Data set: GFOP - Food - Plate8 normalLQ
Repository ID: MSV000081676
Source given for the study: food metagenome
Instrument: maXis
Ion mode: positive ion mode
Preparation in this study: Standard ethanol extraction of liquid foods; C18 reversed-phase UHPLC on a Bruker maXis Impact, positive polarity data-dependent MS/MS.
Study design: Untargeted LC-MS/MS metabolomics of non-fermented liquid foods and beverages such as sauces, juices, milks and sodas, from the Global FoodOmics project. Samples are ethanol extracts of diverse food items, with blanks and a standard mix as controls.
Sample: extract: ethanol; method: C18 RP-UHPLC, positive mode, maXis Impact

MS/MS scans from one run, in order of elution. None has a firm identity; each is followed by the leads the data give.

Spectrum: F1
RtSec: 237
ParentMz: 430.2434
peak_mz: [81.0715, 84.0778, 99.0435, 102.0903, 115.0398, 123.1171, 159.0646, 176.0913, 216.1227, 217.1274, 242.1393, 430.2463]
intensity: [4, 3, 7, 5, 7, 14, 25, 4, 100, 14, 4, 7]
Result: Likely COC(=O)CCC(=O)OCCN1C(C)(C)CC(OC(=O)CCC(=O)OC)CC1(C)C (C21H35NO8, [M+H]+). Confidence 0.78.
Structure candidates for C21H35NO8 [M+H]+, most likely first: 0.78 COC(=O)CCC(=O)OCCN1C(C)(C)CC(OC(=O)CCC(=O)OC)CC1(C)C; 0.22 not listed
Peaks: 99.0435 = C5H7O2+; 102.0903 = C5H12NO+; 123.1171 = C9H15+; 159.0646 = C7H11O4+ (*CCOC(=O)CCC(=O)OC); 176.0913 = C7H14NO4+; 216.1227 = C10H18NO4+; 242.1393 = C12H20NO4+; 430.2463 = C21H36NO8+ precursor

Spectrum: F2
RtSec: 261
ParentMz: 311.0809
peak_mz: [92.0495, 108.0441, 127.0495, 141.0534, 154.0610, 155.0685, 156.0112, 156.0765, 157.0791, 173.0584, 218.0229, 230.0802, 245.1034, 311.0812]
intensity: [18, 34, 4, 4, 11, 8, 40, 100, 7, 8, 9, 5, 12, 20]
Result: Likely Sulfadimethoxine, COc1cc(NS(=O)(=O)c2ccc(N)cc2)nc(OC)n1 (C12H14N4O4S, [M+H]+). Confidence 0.79.
Structure candidates for C12H14N4O4S [M+H]+, most likely first: 0.79 Sulfadimethoxine, COc1cc(NS(=O)(=O)c2ccc(N)cc2)nc(OC)n1; 0.09 sulphamoprine, COc1cc(OC)nc(NS(=O)(=O)c2ccc(N)cc2)n1; 0.05 Sulfadoxine, COc1ncnc(NS(=O)(=O)c2ccc(N)cc2)c1OC; 0.07 not listed
Peaks: 92.0495 = C6H6N+ (*c1ccc(N)cc1); 108.0441 = C6H6NO+; 154.0610 = C6H8N3O2+ (*Nc1cc(OC)nc(OC)n1); 156.0112 = C6H6NO2S+ (*S(=O)(=O)c1ccc(N)cc1); 156.0765 = C6H10N3O2+ (*Nc1cc(OC)nc(OC)n1); 218.0229 = C6H8N3O4S+ (*S(=O)(=O)Nc1cc(OC)nc(OC)n1); 245.1034 = C12H13N4O2+ (H2O2S lost); 311.0812 = C12H15N4O4S+ precursor

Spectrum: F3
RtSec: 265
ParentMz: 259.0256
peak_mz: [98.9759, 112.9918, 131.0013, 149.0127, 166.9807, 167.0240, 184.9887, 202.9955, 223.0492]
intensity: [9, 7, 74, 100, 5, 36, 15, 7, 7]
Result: Reads as metal adduct ion. Confidence 0.82.

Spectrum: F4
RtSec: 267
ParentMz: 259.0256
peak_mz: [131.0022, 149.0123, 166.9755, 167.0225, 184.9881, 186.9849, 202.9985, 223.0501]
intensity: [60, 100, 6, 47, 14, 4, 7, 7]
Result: Reads as metal adduct ion. Confidence 0.82.

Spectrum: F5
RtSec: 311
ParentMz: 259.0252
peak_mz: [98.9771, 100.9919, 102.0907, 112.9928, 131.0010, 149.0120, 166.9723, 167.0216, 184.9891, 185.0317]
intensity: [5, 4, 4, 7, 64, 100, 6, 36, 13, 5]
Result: Reads as metal adduct ion. Confidence 0.82.

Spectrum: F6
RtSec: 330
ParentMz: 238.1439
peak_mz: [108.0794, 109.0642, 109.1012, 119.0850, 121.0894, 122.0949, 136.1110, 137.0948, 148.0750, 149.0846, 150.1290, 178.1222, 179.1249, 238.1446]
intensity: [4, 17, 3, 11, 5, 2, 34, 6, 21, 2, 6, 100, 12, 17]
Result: Ion C13H20NO3+, likely [M+H]+ of C13H19NO3; structure open. Confidence 0.86.
Peaks: 109.0642 = C7H9O+; 119.0850 = C9H11+; 136.1110 = C9H14N+; 148.0750 = C9H10NO+ (C4H10O2 lost); 178.1222 = C11H16NO+ (C2H4O2 lost); 238.1446 = C13H20NO3+ precursor

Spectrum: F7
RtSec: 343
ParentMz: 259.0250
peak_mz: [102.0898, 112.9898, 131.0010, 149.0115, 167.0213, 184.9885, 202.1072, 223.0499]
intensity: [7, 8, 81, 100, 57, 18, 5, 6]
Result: Reads as metal adduct ion. Confidence 0.82.

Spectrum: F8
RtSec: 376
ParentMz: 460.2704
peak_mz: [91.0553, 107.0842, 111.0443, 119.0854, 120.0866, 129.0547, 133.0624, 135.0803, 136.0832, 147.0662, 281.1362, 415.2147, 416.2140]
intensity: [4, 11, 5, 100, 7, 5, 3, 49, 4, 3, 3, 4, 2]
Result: Low-mass fragments fit 135.0803 C9H11O+, 129.0547 C6H9O3+, 119.0854 C9H11+. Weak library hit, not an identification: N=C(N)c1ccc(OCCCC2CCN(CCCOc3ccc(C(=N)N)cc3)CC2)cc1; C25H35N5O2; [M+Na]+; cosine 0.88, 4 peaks.

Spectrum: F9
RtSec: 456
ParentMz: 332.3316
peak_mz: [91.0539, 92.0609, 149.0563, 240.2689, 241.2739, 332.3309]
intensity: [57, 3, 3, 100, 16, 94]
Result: Tentatively Benzyl-dimethyl-tetradecylammonium, CCCCCCCCCCCCCC[N+](C)(C)Cc1ccccc1 or a related isomer (C23H42N, [M]+). Class: Benzene and substituted derivatives. Confidence 0.58.
Structure candidates for C23H42N [M]+, most likely first: 0.58 Benzyl-dimethyl-tetradecylammonium, CCCCCCCCCCCCCC[N+](C)(C)Cc1ccccc1; 0.42 not listed
Peaks: 91.0539 = C7H7+; 240.2689 = C16H34N+ (C7H8 lost); 332.3309 = C23H42N+ precursor

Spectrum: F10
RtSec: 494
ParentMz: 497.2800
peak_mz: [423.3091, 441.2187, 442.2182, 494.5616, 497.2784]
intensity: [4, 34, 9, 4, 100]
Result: Ion formula C28H43NaO4P+; adduct and structure open. This ion alone may not settle the call.

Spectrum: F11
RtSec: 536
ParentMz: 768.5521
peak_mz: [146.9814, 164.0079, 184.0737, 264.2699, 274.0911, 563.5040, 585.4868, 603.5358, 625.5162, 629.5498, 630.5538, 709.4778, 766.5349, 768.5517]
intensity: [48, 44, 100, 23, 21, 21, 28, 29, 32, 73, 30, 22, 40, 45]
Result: Tentative composition C43H79NO8P+. Confidence 0.59.
Peaks: 184.0737 = C5H15NO4P+; 563.5040 = C36H67O4+; 585.4868 = C38H65O4+; 603.5358 = C39H71O4+; 629.5498 = C41H73O4+; 709.4778 = C40H70O8P+ (C3H9N lost); 768.5517 = C43H79NO8P+ precursor

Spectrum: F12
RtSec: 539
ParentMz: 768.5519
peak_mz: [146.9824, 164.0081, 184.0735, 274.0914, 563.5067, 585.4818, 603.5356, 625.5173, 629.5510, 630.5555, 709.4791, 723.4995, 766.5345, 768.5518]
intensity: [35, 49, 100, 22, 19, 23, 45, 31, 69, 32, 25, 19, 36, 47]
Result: Tentative composition C43H79NO8P+. Confidence 0.76.
Peaks: 184.0735 = C5H15NO4P+; 563.5067 = C39H65NO+•; 603.5356 = C39H71O4+; 629.5510 = C41H73O4+; 709.4791 = C40H70O8P+ (C3H9N lost); 768.5518 = C43H79NO8P+ precursor

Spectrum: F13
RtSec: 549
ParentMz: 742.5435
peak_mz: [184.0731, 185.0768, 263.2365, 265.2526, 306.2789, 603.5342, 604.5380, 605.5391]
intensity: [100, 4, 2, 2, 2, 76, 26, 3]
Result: Tentative composition C41H77NO8P+.
Peaks: 184.0731 = C5H15NO4P+; 603.5342 = C39H71O4+

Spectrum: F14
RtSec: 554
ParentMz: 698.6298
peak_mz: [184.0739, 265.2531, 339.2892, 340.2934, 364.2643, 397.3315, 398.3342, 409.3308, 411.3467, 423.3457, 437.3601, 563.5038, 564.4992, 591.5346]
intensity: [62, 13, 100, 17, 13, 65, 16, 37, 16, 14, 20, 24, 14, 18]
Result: Not annotated.

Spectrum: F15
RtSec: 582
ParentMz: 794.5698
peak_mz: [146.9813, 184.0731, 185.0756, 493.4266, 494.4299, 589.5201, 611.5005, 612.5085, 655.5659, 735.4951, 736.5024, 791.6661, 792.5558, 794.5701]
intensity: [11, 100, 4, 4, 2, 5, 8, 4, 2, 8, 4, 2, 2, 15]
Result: Tentative composition C43H82NNaO8P+. This ion alone may not settle the call. Confidence 0.72.
Peaks: 146.9813 = C2H5NaO4P+; 493.4266 = C31H57O4+; 589.5201 = C38H69O4+; 735.4951 = C40H73NaO8P+ (C3H9N lost); 794.5701 = C43H82NNaO8P+ precursor

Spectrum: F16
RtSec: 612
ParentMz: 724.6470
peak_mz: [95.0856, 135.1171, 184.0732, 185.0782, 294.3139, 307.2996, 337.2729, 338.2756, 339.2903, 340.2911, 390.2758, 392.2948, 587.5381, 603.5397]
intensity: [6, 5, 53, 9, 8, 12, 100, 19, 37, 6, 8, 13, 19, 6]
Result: Low-mass fragments fit 135.1171 C10H15+, 95.0856 C7H11+.

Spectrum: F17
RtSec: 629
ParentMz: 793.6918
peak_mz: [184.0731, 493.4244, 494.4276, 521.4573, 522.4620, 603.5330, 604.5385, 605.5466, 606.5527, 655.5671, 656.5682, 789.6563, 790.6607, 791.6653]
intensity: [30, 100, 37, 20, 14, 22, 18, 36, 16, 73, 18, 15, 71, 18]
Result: Tentative composition C49H93O7+.

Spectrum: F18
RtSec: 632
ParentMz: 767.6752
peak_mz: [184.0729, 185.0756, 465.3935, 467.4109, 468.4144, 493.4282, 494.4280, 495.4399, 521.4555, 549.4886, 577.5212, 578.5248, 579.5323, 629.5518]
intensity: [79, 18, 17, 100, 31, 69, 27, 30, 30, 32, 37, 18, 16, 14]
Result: Unassigned.

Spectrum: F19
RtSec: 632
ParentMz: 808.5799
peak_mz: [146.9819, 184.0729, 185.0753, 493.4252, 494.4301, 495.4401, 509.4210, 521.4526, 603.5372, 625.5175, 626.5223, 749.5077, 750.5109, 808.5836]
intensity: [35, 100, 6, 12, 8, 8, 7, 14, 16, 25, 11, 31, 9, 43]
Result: Mass differences fit C3H9N to 749.5077. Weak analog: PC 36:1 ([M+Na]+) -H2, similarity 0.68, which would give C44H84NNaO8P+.

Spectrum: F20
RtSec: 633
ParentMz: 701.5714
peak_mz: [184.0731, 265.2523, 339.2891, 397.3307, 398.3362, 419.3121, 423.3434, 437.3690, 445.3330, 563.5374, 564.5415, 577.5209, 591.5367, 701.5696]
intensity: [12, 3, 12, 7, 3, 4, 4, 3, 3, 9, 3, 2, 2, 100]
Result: Not annotated.

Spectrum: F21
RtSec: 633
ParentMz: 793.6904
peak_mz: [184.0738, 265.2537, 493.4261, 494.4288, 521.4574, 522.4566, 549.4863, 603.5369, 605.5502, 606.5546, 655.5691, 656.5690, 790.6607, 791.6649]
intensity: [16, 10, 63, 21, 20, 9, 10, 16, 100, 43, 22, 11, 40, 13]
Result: Tentative composition C49H93O7+.
Peaks: 493.4261 = C31H57O4+; 521.4574 = C33H61O4+; 549.4863 = C35H65O4+; 603.5369 = C39H71O4+; 605.5502 = C39H73O4+

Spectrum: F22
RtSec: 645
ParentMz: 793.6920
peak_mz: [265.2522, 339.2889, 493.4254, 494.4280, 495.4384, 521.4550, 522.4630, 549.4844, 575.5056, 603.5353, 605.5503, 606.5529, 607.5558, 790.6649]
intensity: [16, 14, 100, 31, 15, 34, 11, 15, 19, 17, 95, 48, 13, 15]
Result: Tentative composition C49H93O7+.
Peaks: 265.2522 = C18H33O+; 339.2889 = C21H39O3+; 493.4254 = C31H57O4+; 495.4384 = C31H59O4+; 521.4550 = C33H61O4+; 549.4844 = C35H65O4+; 575.5056 = C37H67O4+; 603.5353 = C39H71O4+; 605.5503 = C39H73O4+

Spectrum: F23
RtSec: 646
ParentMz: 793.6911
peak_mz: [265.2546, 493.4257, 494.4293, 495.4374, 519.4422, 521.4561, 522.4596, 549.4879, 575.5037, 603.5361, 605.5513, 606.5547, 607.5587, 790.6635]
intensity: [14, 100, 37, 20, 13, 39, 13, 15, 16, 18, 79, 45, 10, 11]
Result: Tentative composition C49H93O7+.
Peaks: 493.4257 = C31H57O4+; 495.4374 = C31H59O4+; 519.4422 = C33H59O4+; 521.4561 = C33H61O4+; 549.4879 = C35H65O4+; 575.5037 = C37H67O4+; 603.5361 = C39H71O4+; 605.5513 = C39H73O4+

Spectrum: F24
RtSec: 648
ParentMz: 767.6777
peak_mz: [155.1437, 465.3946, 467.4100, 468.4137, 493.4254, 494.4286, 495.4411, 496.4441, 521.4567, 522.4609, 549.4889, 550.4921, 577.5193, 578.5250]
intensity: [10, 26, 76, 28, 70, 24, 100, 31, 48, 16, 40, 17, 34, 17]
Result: Tentative composition C47H91O7+.
Peaks: 155.1437 = C10H19O+; 465.3946 = C29H53O4+; 467.4100 = C29H55O4+; 493.4254 = C31H57O4+; 495.4411 = C31H59O4+; 521.4567 = C33H61O4+; 549.4889 = C35H65O4+; 577.5193 = C37H69O4+

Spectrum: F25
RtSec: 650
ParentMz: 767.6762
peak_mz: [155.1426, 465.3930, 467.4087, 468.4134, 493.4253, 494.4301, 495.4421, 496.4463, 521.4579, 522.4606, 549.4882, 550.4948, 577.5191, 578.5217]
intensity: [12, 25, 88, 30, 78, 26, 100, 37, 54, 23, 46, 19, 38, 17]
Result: Tentative composition C47H91O7+.
Peaks: 155.1426 = C10H19O+; 465.3930 = C29H53O4+; 467.4087 = C29H55O4+; 493.4253 = C31H57O4+; 495.4421 = C31H59O4+; 521.4579 = C33H61O4+; 549.4882 = C35H65O4+; 577.5191 = C37H69O4+

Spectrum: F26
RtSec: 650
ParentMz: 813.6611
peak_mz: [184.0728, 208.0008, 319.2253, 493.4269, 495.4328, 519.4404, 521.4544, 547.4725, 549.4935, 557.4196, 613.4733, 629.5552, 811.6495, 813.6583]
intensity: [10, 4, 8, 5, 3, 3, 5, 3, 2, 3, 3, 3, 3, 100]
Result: Not annotated.

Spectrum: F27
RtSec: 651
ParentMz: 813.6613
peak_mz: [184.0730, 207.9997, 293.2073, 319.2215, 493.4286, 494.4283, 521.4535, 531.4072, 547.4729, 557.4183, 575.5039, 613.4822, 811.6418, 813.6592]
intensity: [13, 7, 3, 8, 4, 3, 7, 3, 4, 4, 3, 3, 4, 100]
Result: Unknown.

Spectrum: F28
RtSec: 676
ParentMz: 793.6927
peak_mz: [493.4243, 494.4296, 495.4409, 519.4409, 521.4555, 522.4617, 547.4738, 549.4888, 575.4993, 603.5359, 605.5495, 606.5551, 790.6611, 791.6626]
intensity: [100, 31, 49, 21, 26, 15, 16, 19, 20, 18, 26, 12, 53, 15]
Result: Tentative composition C49H93O7+.
Peaks: 493.4243 = C31H57O4+; 495.4409 = C31H59O4+; 519.4409 = C33H59O4+; 521.4555 = C33H61O4+; 547.4738 = C35H63O4+; 549.4888 = C35H65O4+; 575.4993 = C37H67O4+; 603.5359 = C39H71O4+; 605.5495 = C39H73O4+

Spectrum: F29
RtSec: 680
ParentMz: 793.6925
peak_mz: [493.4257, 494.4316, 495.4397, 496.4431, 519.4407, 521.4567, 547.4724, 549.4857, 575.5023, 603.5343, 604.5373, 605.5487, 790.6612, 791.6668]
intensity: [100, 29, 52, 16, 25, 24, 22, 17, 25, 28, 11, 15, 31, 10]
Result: Tentative composition C49H93O7+.
Peaks: 493.4257 = C31H57O4+; 495.4397 = C31H59O4+; 519.4407 = C33H59O4+; 521.4567 = C33H61O4+; 547.4724 = C35H63O4+; 549.4857 = C35H65O4+; 575.5023 = C37H67O4+; 603.5343 = C39H71O4+; 605.5487 = C39H73O4+
